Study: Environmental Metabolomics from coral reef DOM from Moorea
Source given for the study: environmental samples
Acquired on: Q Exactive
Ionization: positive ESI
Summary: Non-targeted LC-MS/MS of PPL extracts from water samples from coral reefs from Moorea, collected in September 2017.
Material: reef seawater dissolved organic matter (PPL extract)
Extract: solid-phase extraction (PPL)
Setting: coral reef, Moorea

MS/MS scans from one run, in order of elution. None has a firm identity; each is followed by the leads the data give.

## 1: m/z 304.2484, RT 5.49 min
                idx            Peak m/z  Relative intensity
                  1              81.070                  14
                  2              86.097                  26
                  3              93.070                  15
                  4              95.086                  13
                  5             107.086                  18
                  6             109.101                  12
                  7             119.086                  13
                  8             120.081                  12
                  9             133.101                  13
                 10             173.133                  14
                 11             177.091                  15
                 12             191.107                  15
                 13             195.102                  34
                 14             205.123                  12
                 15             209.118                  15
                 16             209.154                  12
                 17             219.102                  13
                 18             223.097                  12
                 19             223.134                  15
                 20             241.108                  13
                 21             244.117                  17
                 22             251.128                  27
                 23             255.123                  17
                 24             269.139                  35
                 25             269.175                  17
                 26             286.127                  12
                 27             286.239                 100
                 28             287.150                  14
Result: Small ions: 95.086 C7H11+, 93.070 C7H9+, 86.097 C5H12N+, 81.070 C6H9+. Often a marker: 86.097 (leucine or isoleucine immonium); isomers are possible. Formula: undetermined. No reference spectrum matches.

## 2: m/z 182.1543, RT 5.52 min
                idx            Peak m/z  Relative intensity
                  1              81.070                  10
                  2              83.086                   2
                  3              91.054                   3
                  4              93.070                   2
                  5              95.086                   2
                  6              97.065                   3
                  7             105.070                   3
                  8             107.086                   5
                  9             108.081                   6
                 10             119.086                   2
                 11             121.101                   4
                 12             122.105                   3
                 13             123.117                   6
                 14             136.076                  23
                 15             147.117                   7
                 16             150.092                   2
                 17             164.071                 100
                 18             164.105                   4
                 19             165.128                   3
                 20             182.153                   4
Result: Small ions: 123.117 C9H15+, 108.081 C7H10N+, 81.070 C6H9+. Formula: undetermined. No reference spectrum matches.

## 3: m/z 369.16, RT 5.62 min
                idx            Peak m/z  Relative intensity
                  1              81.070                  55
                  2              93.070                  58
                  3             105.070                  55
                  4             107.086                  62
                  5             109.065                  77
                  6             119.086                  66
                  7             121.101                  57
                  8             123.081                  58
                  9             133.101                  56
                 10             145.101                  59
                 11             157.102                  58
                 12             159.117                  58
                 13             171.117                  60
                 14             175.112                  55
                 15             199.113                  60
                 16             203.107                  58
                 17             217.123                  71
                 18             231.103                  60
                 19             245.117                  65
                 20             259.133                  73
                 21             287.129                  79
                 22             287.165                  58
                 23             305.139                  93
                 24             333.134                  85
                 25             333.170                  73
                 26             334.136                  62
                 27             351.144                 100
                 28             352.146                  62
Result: Likely calcium adduct ion: CaC12H31N3O5S+.

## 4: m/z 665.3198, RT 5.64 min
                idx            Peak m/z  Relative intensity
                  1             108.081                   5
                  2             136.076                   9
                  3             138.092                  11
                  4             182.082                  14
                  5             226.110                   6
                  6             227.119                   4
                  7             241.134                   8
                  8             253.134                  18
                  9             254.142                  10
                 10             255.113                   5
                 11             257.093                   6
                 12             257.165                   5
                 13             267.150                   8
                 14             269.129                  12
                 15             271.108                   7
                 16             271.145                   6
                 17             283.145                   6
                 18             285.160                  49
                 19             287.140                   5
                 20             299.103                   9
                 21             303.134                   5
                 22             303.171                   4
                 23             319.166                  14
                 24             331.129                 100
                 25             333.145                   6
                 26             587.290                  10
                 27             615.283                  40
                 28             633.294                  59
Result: Small ions: 138.092 C8H12NO+, 136.076 C8H10NO+. Formula: undetermined. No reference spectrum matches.

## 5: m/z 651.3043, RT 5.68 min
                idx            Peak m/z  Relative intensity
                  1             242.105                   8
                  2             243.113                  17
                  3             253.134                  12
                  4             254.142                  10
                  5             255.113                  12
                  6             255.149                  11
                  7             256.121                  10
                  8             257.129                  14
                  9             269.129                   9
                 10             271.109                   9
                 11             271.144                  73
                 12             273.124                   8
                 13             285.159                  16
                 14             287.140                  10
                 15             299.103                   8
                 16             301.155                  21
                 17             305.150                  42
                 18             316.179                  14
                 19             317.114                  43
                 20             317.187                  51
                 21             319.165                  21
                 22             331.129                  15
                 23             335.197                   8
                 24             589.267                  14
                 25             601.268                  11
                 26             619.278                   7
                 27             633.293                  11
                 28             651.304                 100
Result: Formula: undetermined. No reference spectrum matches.

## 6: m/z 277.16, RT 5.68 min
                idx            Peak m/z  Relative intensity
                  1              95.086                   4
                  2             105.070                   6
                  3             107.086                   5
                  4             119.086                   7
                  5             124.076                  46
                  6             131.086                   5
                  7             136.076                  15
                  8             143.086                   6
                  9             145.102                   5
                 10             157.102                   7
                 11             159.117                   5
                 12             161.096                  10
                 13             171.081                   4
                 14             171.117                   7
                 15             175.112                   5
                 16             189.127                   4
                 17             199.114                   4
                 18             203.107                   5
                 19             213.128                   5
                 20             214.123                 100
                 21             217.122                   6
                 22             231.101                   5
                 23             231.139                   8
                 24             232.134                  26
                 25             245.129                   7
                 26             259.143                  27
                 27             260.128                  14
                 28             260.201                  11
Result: Small ions: 171.117 C13H15+, 159.117 C12H15+, 157.102 C12H13+, 143.086 C11H11+, 131.086 C10H11+, 119.086 C9H11+, 107.086 C8H11+, 105.070 C8H9+. Formula: undetermined. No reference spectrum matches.

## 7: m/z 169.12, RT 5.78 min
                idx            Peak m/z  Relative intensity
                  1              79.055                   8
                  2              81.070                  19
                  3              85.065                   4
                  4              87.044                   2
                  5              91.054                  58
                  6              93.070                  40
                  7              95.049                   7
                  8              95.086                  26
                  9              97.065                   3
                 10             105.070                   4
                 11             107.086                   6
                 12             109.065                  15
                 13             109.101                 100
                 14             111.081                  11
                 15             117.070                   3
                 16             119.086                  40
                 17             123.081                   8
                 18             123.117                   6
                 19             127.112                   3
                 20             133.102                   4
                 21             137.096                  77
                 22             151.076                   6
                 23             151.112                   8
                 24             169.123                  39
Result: Small ions: 123.081 C8H11O+, 111.081 C7H11O+, 109.065 C7H9O+, 95.086 C7H11+, 95.049 C6H7O+, 93.070 C7H9+. Formula: undetermined. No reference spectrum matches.

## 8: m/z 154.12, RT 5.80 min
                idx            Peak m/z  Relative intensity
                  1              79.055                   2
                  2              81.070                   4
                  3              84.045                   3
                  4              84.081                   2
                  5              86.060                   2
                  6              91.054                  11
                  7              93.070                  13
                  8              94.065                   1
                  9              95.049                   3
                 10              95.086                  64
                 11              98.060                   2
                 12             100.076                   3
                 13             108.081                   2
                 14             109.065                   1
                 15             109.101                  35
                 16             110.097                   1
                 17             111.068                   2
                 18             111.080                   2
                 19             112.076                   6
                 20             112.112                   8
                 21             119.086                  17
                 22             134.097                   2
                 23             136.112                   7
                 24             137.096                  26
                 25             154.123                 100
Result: Small ions: 112.112 C7H14N+. Formula: undetermined. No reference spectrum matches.

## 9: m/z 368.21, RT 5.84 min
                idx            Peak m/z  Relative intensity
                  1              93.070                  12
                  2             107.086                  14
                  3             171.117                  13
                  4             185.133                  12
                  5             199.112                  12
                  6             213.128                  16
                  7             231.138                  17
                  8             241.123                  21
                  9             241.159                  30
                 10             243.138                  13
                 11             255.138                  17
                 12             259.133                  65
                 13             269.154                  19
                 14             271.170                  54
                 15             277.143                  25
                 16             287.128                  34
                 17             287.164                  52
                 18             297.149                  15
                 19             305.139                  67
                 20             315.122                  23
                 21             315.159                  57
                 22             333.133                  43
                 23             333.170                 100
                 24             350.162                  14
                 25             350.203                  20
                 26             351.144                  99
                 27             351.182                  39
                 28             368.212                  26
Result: Small ions: 171.117 C13H15+, 107.086 C8H11+, 93.070 C7H9+. Formula: undetermined. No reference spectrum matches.

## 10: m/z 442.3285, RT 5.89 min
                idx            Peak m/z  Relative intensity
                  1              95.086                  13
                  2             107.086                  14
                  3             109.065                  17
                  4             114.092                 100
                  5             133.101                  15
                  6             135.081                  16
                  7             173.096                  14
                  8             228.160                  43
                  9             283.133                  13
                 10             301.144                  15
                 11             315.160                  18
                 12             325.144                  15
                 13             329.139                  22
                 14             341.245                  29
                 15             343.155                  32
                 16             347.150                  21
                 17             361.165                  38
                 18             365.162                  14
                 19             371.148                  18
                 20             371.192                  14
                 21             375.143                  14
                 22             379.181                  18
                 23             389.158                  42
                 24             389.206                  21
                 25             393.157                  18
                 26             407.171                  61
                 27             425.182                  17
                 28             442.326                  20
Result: Small ions: 173.096 C12H13O+, 135.081 C9H11O+, 133.101 C10H13+, 114.092 C6H12NO+, 109.065 C7H9O+, 107.086 C8H11+, 95.086 C7H11+. Formula: undetermined. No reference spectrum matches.

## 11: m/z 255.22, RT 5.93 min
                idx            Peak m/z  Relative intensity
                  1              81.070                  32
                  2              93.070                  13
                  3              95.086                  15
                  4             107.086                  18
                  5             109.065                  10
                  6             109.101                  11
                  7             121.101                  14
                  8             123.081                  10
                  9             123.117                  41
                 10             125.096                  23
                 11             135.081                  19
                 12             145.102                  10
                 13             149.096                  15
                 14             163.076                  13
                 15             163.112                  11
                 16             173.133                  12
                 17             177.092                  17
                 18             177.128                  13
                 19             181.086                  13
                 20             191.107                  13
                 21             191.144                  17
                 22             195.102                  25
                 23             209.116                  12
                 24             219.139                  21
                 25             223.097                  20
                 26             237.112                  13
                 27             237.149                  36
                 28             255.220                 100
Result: Formula: undetermined. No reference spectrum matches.

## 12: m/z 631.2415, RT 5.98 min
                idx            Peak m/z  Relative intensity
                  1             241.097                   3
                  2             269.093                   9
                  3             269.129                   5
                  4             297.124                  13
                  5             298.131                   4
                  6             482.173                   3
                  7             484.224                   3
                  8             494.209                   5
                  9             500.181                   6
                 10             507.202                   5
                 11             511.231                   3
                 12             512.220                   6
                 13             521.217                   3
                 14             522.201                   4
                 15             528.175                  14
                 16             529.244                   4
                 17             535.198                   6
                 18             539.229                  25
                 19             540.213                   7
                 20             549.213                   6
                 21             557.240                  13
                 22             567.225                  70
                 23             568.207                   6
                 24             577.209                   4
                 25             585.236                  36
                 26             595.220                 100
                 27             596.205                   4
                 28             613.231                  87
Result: Formula: undetermined. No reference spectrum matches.

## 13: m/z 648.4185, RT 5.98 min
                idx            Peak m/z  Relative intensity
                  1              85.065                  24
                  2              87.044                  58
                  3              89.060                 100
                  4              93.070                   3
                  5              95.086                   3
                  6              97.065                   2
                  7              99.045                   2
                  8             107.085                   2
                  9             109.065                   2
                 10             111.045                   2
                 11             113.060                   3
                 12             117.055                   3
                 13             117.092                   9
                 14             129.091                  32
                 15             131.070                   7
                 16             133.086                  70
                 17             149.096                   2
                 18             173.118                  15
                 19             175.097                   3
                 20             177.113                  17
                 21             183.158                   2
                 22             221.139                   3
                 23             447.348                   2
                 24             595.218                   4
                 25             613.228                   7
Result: Small ions: 173.118 C9H17O3+, 133.086 C6H13O3+, 131.070 C6H11O3+, 129.091 C7H13O2+, 117.092 C6H13O2+, 89.060 C4H9O2+, 87.044 C4H7O2+, 85.065 C5H9O+. Often a marker: 133.086 (polyethylene glycol unit), 89.060 (polyethylene glycol unit); isomers are possible. Formula: undetermined. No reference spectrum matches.

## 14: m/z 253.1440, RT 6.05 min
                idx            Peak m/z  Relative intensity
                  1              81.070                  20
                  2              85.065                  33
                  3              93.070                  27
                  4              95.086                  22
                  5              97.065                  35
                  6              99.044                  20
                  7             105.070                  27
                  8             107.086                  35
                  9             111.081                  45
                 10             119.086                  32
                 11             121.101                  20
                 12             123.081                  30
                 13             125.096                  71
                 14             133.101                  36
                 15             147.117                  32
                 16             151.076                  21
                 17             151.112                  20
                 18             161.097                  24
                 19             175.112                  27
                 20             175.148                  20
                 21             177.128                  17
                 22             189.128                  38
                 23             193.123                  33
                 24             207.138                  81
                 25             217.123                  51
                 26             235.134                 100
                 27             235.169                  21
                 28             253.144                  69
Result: Small ions: 151.112 C10H15O+, 151.076 C9H11O2+, 147.117 C11H15+, 133.101 C10H13+, 125.096 C8H13O+, 123.081 C8H11O+, 121.101 C9H13+, 119.086 C9H11+, 111.081 C7H11O+, 107.086 C8H11+, 105.070 C8H9+, 99.044 C5H7O2+, 97.065 C6H9O+, 95.086 C7H11+, 93.070 C7H9+, 85.065 C5H9O+, 81.070 C6H9+. Formula: undetermined. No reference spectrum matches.

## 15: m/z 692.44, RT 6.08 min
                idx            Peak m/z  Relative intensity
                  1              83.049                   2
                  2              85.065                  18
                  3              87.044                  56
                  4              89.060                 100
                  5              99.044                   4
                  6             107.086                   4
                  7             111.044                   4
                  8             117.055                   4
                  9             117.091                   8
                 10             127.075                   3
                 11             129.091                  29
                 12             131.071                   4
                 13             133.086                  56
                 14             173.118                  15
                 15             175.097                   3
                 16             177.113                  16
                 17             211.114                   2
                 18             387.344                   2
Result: Small ions: 133.086 C6H13O3+, 129.091 C7H13O2+, 117.091 C6H13O2+, 89.060 C4H9O2+, 87.044 C4H7O2+, 85.065 C5H9O+. Often a marker: 133.086 (polyethylene glycol unit), 89.060 (polyethylene glycol unit); isomers are possible. Formula: undetermined. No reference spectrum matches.
